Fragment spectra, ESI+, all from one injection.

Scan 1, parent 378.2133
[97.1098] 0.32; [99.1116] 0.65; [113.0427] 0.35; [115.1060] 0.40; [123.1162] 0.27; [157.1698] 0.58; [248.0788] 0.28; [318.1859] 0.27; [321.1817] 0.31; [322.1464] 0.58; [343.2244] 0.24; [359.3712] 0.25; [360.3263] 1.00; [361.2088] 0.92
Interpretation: Small ions: 157.1698 C9H21N2+, 123.1162 C9H15+. Retention time: 5.4 min.

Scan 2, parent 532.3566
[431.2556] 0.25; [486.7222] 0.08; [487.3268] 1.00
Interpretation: Candidate ion formulas, none certain: C38H46NO+, score 0.09. Retention time: 5.5 min.

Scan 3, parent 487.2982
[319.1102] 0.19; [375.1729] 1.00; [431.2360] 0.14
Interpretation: Tentatively CC(C)(C)c1cc2c(c(C(C)(C)C)c1)OP(=O)(O)Oc1c(cc(C(C)(C)C)cc1C(C)(C)C)C2 (C29H43O4P, [M+H]+). Estimated probability 0.54. Retention time: 5.5 min.
Peak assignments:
319.1102: C17H20O4P+ (C12H24 lost)
375.1729: C21H28O4P+ (C8H16 lost)
431.2360: C25H36O4P+ (C4H8 lost)
Structure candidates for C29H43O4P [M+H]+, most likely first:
CC(C)(C)c1cc2c(c(C(C)(C)C)c1)OP(=O)(O)Oc1c(cc(C(C)(C)C)cc1C(C)(C)C)C2 (0.54)
CC(C)(C)c1ccc2c(C(C)(C)C)c1Cc1c(C(C)(C)C)ccc(c1C(C)(C)C)OP(=O)(O)O2 (0.04)
COP1(=O)Oc2c(cc(C(C)(C)C)cc2C(C)(C)C)-c2cc(C(C)(C)C)cc(C(C)(C)C)c2O1 (0.04)
CC(C)(C)c1cc2c(c(C(C)(C)C)c1)Cc1c(cc(C(C)(C)C)cc1C(C)(C)C)OP(=O)(O)O2 (0.04)
something else (0.34)

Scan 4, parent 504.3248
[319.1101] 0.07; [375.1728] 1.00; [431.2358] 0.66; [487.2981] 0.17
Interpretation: Tentative composition C29H47NO4P+. Estimated probability 0.59. Retention time: 5.5 min.
Peak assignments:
319.1101: C17H20O4P+ (C12H27N lost)
375.1728: C21H28O4P+ (C8H19N lost)
431.2358: C25H36O4P+ (C4H11N lost)
487.2981: C29H44O4P+ (NH3 lost)
Structure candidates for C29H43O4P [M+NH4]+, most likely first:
CC(C)(C)c1cc2c(c(C(C)(C)C)c1)OP(=O)(O)Oc1c(cc(C(C)(C)C)cc1C(C)(C)C)C2 (0.47)
something else (0.53)

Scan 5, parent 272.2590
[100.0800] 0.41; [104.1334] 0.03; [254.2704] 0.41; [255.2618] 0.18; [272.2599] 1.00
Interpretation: Composition C16H34NO2+; not identified further. Retention time: 5.7 min.

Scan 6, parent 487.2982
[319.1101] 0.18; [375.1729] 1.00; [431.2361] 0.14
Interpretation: Tentatively CC(C)(C)c1cc2c(c(C(C)(C)C)c1)OP(=O)(O)Oc1c(cc(C(C)(C)C)cc1C(C)(C)C)C2 (C29H43O4P, [M+H]+). Likely class: Organic phosphoric acids and derivatives. Estimated probability 0.53. Retention time: 5.7 min.
Peak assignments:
319.1101: C17H20O4P+ (C12H24 lost)
375.1729: C21H28O4P+ (C8H16 lost)
431.2361: C25H36O4P+ (C4H8 lost)
Structure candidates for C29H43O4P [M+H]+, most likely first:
CC(C)(C)c1cc2c(c(C(C)(C)C)c1)OP(=O)(O)Oc1c(cc(C(C)(C)C)cc1C(C)(C)C)C2 (0.53)
CC(C)(C)c1ccc2c(C(C)(C)C)c1Cc1c(C(C)(C)C)ccc(c1C(C)(C)C)OP(=O)(O)O2 (0.04)
COP1(=O)Oc2c(cc(C(C)(C)C)cc2C(C)(C)C)-c2cc(C(C)(C)C)cc(C(C)(C)C)c2O1 (0.04)
CC(C)(C)c1cc2c(c(C(C)(C)C)c1)Cc1c(cc(C(C)(C)C)cc1C(C)(C)C)OP(=O)(O)O2 (0.04)
something else (0.35)

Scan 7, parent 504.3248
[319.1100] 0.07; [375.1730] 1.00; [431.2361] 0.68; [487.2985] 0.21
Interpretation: Tentative composition C29H47NO4P+. Estimated probability 0.59. Retention time: 5.7 min.
Peak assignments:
319.1100: C17H20O4P+ (C12H27N lost)
375.1730: C21H28O4P+ (C8H19N lost)
431.2361: C25H36O4P+ (C4H11N lost)
487.2985: C29H44O4P+ (NH3 lost)
Structure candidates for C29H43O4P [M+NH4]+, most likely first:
CC(C)(C)c1cc2c(c(C(C)(C)C)c1)OP(=O)(O)Oc1c(cc(C(C)(C)C)cc1C(C)(C)C)C2 (0.47)
something else (0.53)

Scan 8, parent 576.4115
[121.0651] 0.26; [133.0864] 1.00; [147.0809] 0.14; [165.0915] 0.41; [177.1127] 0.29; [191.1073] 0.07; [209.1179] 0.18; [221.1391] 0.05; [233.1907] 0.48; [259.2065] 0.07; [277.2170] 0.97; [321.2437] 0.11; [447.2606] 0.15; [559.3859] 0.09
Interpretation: Tentatively Anapoe-X-114, CC(C)(C)CC(C)(C)c1ccc(OCCOCCOCCOCCOCCOCCOCCOCCO)cc1 (C30H54O9, [M+NH4]+). Estimated probability 0.61. Retention time: 5.8 min.
Peak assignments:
121.0651: C8H9O+
133.0864: C6H13O3+
147.0809: C10H11O+
165.0915: C10H13O2+
177.1127: C8H17O4+
191.1073: C12H15O2+
209.1179: C12H17O3+
221.1391: C10H21O5+
233.1907: C16H25O+
259.2065: C18H27O+
277.2170: C18H29O2+
447.2606: C22H39O9+ (C8H19N lost)
559.3859: C30H55O9+ (NH3 lost)
Structure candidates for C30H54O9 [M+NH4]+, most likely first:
Anapoe-X-114, CC(C)(C)CC(C)(C)c1ccc(OCCOCCOCCOCCOCCOCCOCCOCCO)cc1 (0.61)
something else (0.39)

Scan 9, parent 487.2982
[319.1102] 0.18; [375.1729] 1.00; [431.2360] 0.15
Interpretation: Tentatively CC(C)(C)c1cc2c(c(C(C)(C)C)c1)OP(=O)(O)Oc1c(cc(C(C)(C)C)cc1C(C)(C)C)C2 (C29H43O4P, [M+H]+). Estimated probability 0.54. Retention time: 6.0 min.
Peak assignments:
319.1102: C17H20O4P+ (C12H24 lost)
375.1729: C21H28O4P+ (C8H16 lost)
431.2360: C25H36O4P+ (C4H8 lost)
Structure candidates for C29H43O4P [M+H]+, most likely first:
CC(C)(C)c1cc2c(c(C(C)(C)C)c1)OP(=O)(O)Oc1c(cc(C(C)(C)C)cc1C(C)(C)C)C2 (0.54)
CC(C)(C)c1ccc2c(C(C)(C)C)c1Cc1c(C(C)(C)C)ccc(c1C(C)(C)C)OP(=O)(O)O2 (0.04)
COP1(=O)Oc2c(cc(C(C)(C)C)cc2C(C)(C)C)-c2cc(C(C)(C)C)cc(C(C)(C)C)c2O1 (0.04)
CC(C)(C)c1cc2c(c(C(C)(C)C)c1)Cc1c(cc(C(C)(C)C)cc1C(C)(C)C)OP(=O)(O)O2 (0.04)
something else (0.34)

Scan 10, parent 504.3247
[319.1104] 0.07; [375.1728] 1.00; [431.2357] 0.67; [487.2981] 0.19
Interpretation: Tentative composition C29H47NO4P+. Estimated probability 0.59. Retention time: 6.0 min.
Peak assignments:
319.1104: C17H20O4P+ (C12H27N lost)
375.1728: C21H28O4P+ (C8H19N lost)
431.2357: C25H36O4P+ (C4H11N lost)
487.2981: C29H44O4P+ (NH3 lost)
Structure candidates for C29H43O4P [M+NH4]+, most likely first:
CC(C)(C)c1cc2c(c(C(C)(C)C)c1)OP(=O)(O)Oc1c(cc(C(C)(C)C)cc1C(C)(C)C)C2 (0.47)
something else (0.53)

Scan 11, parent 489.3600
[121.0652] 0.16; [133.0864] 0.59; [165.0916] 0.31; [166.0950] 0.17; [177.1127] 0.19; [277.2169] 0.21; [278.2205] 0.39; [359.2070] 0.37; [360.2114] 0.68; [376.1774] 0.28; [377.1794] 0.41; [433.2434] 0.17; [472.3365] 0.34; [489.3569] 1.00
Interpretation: Composition C26H50NO7+; not identified further. The selected precursor is its M+1 isotope peak. Retention time: 6.1 min.

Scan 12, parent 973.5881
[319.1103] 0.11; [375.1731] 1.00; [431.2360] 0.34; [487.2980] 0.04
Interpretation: Tentative composition C58H87O8P2+. Estimated probability 0.83. Retention time: 6.1 min.
Peak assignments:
319.1103: C17H20O4P+
375.1731: C21H28O4P+
Structure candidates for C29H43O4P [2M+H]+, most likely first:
CC(C)(C)c1cc2c(c(C(C)(C)C)c1)OP(=O)(O)Oc1c(cc(C(C)(C)C)cc1C(C)(C)C)C2 (0.30)
something else (0.70)

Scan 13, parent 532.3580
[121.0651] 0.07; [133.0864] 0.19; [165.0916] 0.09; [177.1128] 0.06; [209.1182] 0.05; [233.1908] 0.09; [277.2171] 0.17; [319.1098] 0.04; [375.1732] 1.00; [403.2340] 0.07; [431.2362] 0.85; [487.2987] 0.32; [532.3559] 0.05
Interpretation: Losses from the precursor: C2H7N to 487.2987. Small ions: 133.0864 C6H13O3+, 121.0651 C8H9O+. Possible markers: 133.0864 (polyethylene glycol unit). Candidate ion formulas, none certain: C30H50N3O3S+, score 0.19. Retention time: 6.1 min.

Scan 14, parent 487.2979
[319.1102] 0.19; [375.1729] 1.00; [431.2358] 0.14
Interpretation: Tentatively CC(C)(C)c1cc2c(c(C(C)(C)C)c1)OP(=O)(O)Oc1c(cc(C(C)(C)C)cc1C(C)(C)C)C2 (C29H43O4P, [M+H]+). Estimated probability 0.54. Retention time: 6.2 min.
Peak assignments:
319.1102: C17H20O4P+ (C12H24 lost)
375.1729: C21H28O4P+ (C8H16 lost)
431.2358: C25H36O4P+ (C4H8 lost)
Structure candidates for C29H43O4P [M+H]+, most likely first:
CC(C)(C)c1cc2c(c(C(C)(C)C)c1)OP(=O)(O)Oc1c(cc(C(C)(C)C)cc1C(C)(C)C)C2 (0.54)
CC(C)(C)c1ccc2c(C(C)(C)C)c1Cc1c(C(C)(C)C)ccc(c1C(C)(C)C)OP(=O)(O)O2 (0.04)
COP1(=O)Oc2c(cc(C(C)(C)C)cc2C(C)(C)C)-c2cc(C(C)(C)C)cc(C(C)(C)C)c2O1 (0.04)
CC(C)(C)c1cc2c(c(C(C)(C)C)c1)Cc1c(cc(C(C)(C)C)cc1C(C)(C)C)OP(=O)(O)O2 (0.04)
something else (0.34)

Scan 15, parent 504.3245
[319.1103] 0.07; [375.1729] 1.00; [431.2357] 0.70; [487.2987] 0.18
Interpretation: Tentative composition C29H47NO4P+. Estimated probability 0.59. Retention time: 6.2 min.
Peak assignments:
319.1103: C17H20O4P+ (C12H27N lost)
375.1729: C21H28O4P+ (C8H19N lost)
431.2357: C25H36O4P+ (C4H11N lost)
487.2987: C29H44O4P+ (NH3 lost)
Structure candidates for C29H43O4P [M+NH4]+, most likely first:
CC(C)(C)c1cc2c(c(C(C)(C)C)c1)OP(=O)(O)Oc1c(cc(C(C)(C)C)cc1C(C)(C)C)C2 (0.47)
something else (0.53)

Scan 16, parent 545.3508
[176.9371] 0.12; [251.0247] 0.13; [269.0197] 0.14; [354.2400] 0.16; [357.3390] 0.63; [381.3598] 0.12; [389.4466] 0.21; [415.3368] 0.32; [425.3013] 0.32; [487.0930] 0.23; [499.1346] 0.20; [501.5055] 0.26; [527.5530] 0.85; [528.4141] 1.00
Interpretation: Tentative composition C31H50N2O4P+. Another ion of the same compound would help confirm this. Some main peaks are unassigned, so the spectrum may be mixed. Retention time: 6.2 min.

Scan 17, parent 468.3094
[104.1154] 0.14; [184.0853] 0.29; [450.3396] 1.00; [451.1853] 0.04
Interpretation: Composition C22H47NO7P+; not identified further. A better scan would help confirm this. Some main peaks are unassigned, so the spectrum may be mixed. Retention time: 6.2 min.

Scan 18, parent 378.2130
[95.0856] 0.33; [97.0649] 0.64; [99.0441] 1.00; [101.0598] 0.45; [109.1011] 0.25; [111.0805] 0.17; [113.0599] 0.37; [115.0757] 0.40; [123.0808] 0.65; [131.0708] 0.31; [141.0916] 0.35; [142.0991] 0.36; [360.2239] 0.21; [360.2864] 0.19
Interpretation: Tentative composition C17H32NO8+. The call may need more than this one scan. Estimated probability 0.64. Retention time: 6.3 min.
Peak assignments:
95.0856: C7H11+
97.0649: C6H9O+
99.0441: C5H7O2+
101.0598: C5H9O2+
109.1011: C8H13+
111.0805: C7H11O+
113.0599: C6H9O2+
115.0757: C6H11O2+
123.0808: C8H11O+
131.0708: C6H11O3+
141.0916: C8H13O2+

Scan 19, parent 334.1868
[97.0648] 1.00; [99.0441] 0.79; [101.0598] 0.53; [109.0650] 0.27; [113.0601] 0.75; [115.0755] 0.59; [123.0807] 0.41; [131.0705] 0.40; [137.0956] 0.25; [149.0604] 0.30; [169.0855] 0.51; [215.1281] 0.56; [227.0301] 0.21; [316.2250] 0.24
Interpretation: Likely formula C15H24O7 ([M+NH4]+, ion C15H28NO7+). A better scan would help confirm this. Estimated probability 0.75. Retention time: 6.3 min.
Peak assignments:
97.0648: C6H9O+
99.0441: C5H7O2+
101.0598: C5H9O2+
109.0650: C7H9O+
113.0601: C6H9O2+
115.0755: C6H11O2+
123.0807: C8H11O+
131.0705: C6H11O3+
137.0956: C9H13O+ (C6H15NO6 lost)
149.0604: C9H9O2+ (C6H19NO5 lost)
169.0855: C9H13O3+ (C6H15NO4 lost)
215.1281: C11H19O4+ (C4H9NO3 lost)

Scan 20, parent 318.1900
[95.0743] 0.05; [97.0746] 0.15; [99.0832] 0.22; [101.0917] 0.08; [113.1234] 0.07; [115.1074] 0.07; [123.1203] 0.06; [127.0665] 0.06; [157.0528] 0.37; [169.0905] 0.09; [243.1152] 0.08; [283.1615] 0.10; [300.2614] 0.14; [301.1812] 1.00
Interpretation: Tentative composition C15H28NO6+. A better scan would help confirm this. Some main peaks are unassigned, so the spectrum may be mixed. Retention time: 6.4 min.

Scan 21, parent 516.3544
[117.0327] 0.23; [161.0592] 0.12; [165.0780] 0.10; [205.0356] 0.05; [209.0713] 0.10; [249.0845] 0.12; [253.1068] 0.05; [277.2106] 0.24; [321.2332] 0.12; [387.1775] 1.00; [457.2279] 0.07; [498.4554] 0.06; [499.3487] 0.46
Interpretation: Composition C27H50NO8+; not identified further. A better scan would help confirm this. Some main peaks are unassigned, so the spectrum may be mixed. Retention time: 6.4 min.

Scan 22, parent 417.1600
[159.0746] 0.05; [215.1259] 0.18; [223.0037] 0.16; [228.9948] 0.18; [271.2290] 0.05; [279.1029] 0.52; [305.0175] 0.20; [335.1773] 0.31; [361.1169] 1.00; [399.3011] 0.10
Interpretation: Tentative composition C19H31O6P2+. A better scan would help confirm this. Retention time: 6.6 min.

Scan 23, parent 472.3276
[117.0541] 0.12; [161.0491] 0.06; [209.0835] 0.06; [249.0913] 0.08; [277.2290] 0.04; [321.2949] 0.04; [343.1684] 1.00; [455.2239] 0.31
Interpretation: Composition C25H46NO7+; not identified further. A better scan would help confirm this. Some main peaks are unassigned, so the spectrum may be mixed. Retention time: 6.6 min.

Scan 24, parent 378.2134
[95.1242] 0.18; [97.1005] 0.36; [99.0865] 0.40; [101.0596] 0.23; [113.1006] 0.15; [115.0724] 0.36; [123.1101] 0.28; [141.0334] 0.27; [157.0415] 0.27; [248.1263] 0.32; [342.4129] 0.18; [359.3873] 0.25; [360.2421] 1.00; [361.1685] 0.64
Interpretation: Unassigned. Retention time: 6.6 min.

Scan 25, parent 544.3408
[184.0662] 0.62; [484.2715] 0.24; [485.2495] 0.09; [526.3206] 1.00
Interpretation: Composition C28H51NO7P+; not identified further. A better scan would help confirm this. Some main peaks are unassigned, so the spectrum may be mixed. Retention time: 6.6 min.

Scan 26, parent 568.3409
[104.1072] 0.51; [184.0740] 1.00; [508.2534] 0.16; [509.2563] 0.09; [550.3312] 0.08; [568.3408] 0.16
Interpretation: A weak lead: LPC 22:6, C30H50NO7P, [M+H]+. Estimated probability 0.56. Retention time: 6.7 min.
Peak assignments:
104.1072: C5H14NO+
184.0740: C5H15NO4P+
550.3312: C30H49NO6P+ (H2O lost)
568.3408: precursor

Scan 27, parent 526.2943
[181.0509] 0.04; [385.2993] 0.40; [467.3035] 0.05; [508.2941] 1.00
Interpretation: Tentative composition C30H36N7O2+. A better scan would help confirm this. Some main peaks are unassigned, so the spectrum may be mixed. Retention time: 6.7 min.

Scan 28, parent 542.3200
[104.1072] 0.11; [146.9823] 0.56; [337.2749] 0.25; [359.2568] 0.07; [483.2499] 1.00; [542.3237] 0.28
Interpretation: Likely formula C26H50NO7P ([M+Na]+, ion C26H50NNaO7P+). Likely class: Glycerophospholipids. Estimated probability 0.95. Retention time: 6.7 min.
Peak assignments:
104.1072: C5H14NO+
146.9823: C2H5NaO4P+
337.2749: C21H37O3+
359.2568: C21H36NaO3+ (C5H14NO4P lost)
483.2499: C23H41NaO7P+ (C3H9N lost)
542.3237: precursor

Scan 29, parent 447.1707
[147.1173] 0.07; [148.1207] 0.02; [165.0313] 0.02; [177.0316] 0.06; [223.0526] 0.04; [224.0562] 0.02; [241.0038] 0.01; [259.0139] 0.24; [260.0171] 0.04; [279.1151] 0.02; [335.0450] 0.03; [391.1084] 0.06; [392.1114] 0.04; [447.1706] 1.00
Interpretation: Losses from the precursor: C4H8 to 391.1084. Small ions: 147.1173 C11H15+. Retention time: 6.8 min.

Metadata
Sample origin: Homo sapiens
MS platform: LTQ Velos ETD
Material: blood plasma
Method: LC-MS/MS lipidomics, positive mode
Project: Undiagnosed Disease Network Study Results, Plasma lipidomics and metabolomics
